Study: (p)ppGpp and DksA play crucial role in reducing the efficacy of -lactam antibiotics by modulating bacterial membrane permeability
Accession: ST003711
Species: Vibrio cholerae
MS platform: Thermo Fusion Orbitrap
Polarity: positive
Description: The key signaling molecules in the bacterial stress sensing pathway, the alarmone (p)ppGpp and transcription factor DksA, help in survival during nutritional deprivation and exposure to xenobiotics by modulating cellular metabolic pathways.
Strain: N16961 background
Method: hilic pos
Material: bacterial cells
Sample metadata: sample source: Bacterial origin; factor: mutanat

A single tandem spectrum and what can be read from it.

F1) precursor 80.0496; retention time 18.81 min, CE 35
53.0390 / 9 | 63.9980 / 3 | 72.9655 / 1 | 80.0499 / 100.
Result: Best ion formula, uncertain: C5H6N+. Possibly formed in the source. (p = 0.72).
Peaks:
- 53.0390 = C4H5+ (HCN lost)
- 80.0499 = C5H6N+ precursor
